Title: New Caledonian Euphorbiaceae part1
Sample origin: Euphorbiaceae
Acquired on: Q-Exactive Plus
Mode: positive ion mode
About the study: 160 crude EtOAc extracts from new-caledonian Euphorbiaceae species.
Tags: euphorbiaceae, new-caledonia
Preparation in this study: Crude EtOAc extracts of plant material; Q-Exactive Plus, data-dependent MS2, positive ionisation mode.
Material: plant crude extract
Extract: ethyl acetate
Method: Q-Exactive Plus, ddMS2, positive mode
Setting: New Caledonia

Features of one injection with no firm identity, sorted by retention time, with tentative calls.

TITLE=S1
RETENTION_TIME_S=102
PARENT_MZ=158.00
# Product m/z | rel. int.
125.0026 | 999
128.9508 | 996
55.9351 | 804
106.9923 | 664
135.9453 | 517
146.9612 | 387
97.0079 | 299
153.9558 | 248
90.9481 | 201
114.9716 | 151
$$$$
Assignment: Reads as inorganic or metal-containing ion. Confidence 0.80.

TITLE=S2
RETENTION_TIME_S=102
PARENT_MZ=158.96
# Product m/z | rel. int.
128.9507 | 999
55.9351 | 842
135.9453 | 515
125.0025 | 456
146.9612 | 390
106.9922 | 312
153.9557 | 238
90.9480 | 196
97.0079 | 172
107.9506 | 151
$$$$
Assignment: Reads as inorganic or metal-containing ion. Confidence 0.80.

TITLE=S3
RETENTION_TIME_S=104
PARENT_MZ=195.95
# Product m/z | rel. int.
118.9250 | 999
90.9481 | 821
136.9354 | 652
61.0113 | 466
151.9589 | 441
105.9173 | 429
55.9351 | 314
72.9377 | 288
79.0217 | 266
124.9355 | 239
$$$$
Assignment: Reads as inorganic or metal-containing ion. Confidence 0.80.

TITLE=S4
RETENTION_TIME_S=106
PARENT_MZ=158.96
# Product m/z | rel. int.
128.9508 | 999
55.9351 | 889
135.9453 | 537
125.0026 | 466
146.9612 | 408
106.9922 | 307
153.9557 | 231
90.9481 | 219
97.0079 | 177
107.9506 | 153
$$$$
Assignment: Reads as inorganic or metal-containing ion. Confidence 0.80.

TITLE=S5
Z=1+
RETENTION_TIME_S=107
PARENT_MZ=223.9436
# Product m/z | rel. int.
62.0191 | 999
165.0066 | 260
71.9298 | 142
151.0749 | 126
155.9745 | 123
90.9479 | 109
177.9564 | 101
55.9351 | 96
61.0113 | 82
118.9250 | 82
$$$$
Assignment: Reads as inorganic or metal-containing ion. Confidence 0.80.

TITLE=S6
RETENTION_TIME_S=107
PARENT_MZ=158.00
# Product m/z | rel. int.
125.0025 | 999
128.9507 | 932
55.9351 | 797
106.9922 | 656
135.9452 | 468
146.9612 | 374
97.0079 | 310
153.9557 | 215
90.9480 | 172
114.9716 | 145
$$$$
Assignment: Reads as inorganic or metal-containing ion. Confidence 0.80.

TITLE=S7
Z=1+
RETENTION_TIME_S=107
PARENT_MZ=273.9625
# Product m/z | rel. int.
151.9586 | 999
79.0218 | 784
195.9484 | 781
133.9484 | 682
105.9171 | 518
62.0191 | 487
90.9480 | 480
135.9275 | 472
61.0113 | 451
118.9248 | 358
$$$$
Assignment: Reads as inorganic or metal-containing ion. Confidence 0.80.

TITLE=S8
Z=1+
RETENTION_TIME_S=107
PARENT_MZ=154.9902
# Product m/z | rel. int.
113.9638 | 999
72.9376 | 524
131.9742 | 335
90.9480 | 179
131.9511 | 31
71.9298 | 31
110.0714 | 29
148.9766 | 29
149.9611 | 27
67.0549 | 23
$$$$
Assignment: Reads as inorganic or metal-containing ion. Confidence 0.80.

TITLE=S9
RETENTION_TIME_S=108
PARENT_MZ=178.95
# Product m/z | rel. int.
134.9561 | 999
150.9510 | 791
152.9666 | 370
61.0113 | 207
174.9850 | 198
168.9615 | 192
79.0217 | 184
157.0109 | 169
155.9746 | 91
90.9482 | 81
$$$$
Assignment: Reads as inorganic or metal-containing ion. Confidence 0.80.

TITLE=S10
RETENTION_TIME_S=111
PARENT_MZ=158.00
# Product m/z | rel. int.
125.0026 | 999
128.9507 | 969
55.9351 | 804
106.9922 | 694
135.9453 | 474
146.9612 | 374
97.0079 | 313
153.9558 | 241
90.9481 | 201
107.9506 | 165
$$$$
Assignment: Reads as inorganic or metal-containing ion. Confidence 0.80.

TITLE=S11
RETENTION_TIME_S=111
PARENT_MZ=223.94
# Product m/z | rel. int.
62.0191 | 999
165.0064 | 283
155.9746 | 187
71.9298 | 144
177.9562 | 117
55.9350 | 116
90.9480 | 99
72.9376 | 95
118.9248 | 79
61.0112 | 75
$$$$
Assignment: Reads as inorganic or metal-containing ion. This scan alone may not settle the call. Confidence 0.78.

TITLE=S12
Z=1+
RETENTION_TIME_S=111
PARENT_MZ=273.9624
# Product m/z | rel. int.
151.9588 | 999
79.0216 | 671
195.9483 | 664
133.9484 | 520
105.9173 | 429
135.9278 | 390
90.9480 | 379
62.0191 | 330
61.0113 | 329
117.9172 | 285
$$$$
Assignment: Reads as inorganic or metal-containing ion. Confidence 0.80.

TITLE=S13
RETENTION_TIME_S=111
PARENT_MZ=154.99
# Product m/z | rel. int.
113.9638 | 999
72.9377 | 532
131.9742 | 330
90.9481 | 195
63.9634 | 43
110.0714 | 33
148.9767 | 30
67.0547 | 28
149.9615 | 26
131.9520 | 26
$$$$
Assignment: Reads as inorganic or metal-containing ion. Confidence 0.80.

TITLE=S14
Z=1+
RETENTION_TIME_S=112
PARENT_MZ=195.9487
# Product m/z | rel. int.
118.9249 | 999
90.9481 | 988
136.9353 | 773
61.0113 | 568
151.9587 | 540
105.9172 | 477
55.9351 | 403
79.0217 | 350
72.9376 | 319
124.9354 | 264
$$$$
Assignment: Reads as inorganic or metal-containing ion. Confidence 0.80.

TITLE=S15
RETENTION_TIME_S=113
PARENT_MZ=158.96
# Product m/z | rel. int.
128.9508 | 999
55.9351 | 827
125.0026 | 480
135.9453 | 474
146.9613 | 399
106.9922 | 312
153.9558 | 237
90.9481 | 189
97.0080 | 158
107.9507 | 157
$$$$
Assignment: Reads as inorganic or metal-containing ion. Confidence 0.80.

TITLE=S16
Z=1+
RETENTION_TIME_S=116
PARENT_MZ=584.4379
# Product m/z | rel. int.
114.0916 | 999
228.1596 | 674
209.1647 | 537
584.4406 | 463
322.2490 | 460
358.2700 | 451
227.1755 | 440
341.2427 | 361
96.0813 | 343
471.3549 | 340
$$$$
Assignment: By mass alone: 114.0916 C6H12NO+, 96.0813 C6H10N+. No confident formula. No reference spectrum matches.

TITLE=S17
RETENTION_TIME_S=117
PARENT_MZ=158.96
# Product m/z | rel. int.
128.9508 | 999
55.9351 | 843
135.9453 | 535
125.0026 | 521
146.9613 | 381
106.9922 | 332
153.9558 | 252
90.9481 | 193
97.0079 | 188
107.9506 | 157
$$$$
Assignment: Reads as inorganic or metal-containing ion. Confidence 0.80.

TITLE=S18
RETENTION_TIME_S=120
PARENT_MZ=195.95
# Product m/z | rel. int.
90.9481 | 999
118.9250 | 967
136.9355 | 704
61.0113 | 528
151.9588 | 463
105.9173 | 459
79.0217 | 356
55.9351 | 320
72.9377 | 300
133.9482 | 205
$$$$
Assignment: Reads as inorganic or metal-containing ion. Confidence 0.80.

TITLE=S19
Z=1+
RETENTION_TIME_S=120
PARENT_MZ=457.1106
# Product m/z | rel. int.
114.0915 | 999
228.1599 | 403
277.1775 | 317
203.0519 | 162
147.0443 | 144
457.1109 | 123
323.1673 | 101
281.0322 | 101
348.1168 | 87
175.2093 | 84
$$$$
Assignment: By mass alone: 114.0915 C6H12NO+. No confident formula. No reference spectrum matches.

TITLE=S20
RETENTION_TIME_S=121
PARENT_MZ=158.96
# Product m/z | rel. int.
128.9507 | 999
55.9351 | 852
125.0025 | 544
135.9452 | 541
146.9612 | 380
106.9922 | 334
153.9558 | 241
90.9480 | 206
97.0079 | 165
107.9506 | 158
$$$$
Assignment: Reads as inorganic or metal-containing ion. Confidence 0.80.

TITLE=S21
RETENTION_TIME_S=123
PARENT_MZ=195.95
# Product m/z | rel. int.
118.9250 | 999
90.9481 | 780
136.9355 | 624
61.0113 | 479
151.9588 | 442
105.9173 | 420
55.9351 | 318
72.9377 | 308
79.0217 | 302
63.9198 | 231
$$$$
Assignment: Reads as inorganic or metal-containing ion. Confidence 0.80.

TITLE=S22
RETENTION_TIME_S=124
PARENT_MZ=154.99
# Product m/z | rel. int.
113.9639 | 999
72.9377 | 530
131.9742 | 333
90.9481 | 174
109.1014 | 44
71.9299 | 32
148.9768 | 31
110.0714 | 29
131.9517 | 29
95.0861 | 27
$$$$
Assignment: Reads as inorganic or metal-containing ion. Confidence 0.80.

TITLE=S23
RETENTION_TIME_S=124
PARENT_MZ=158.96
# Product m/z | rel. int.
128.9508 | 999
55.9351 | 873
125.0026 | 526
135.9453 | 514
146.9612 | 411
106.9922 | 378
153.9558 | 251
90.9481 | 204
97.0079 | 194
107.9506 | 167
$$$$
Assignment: Reads as inorganic or metal-containing ion. Confidence 0.80.

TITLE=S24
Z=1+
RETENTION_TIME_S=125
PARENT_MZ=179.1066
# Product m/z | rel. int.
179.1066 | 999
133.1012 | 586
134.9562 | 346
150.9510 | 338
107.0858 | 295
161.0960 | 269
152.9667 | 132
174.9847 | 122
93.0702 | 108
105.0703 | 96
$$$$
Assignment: By mass alone: 133.1012 C10H13+, 107.0858 C8H11+, 105.0703 C8H9+, 93.0702 C7H9+. No confident formula. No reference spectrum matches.

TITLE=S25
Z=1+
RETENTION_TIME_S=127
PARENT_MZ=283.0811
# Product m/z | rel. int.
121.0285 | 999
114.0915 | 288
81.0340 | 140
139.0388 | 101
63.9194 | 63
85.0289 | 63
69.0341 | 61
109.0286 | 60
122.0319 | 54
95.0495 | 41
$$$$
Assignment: By mass alone: 139.0388 C7H7O3+, 109.0286 C6H5O2+, 85.0289 C4H5O2+, 81.0340 C5H5O+. No confident formula. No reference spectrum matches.

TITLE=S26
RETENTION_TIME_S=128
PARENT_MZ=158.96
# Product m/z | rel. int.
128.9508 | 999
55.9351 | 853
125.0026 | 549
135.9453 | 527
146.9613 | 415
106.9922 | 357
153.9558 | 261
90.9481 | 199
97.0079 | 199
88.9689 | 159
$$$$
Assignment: Reads as inorganic or metal-containing ion. Confidence 0.80.

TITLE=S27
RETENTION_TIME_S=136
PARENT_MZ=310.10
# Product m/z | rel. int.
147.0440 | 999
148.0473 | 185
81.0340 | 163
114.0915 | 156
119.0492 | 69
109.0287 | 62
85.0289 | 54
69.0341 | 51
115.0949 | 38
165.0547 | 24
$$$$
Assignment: Ion formula probably C15H17O7+. The selected precursor is its M+1 isotope peak. Confidence 0.67.

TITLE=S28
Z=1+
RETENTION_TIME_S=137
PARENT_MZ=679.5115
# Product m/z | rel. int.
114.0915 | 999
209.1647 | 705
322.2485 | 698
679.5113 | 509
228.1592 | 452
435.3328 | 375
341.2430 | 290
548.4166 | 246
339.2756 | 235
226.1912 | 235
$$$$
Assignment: By mass alone: 114.0915 C6H12NO+. No confident formula. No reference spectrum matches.

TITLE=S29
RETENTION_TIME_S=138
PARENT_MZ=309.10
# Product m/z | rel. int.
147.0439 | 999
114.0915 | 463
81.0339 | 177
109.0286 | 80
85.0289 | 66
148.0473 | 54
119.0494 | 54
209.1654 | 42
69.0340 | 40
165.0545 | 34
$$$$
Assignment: By mass alone: 114.0915 C6H12NO+, 109.0286 C6H5O2+, 85.0289 C4H5O2+, 81.0339 C5H5O+. No confident formula. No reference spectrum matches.

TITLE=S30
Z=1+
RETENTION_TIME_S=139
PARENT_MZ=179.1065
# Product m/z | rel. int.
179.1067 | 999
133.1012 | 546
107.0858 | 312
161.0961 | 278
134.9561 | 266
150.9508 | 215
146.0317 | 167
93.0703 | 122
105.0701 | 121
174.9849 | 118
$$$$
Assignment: By mass alone: 133.1012 C10H13+, 107.0858 C8H11+, 105.0701 C8H9+, 93.0703 C7H9+. No confident formula. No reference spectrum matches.

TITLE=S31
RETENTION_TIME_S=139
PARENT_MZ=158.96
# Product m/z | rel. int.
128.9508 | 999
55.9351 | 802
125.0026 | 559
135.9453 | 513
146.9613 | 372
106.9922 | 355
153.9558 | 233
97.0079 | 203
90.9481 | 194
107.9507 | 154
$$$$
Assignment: Reads as inorganic or metal-containing ion. Confidence 0.80.

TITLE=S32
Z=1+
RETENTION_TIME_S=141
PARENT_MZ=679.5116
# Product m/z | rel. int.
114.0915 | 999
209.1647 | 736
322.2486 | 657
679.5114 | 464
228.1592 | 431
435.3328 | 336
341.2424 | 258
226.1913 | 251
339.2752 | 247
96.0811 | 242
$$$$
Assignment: By mass alone: 114.0915 C6H12NO+, 96.0811 C6H10N+. No confident formula. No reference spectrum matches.

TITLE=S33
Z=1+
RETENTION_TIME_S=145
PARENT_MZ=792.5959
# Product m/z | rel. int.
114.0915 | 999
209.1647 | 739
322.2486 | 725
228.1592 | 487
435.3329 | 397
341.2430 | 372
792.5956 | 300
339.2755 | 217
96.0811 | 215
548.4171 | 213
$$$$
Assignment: By mass alone: 114.0915 C6H12NO+, 96.0811 C6H10N+. No confident formula. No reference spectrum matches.

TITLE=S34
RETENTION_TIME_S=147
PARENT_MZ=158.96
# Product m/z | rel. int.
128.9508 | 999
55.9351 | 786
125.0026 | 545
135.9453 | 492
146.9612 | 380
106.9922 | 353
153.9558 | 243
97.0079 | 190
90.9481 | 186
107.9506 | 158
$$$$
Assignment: Reads as inorganic or metal-containing ion. Confidence 0.80.
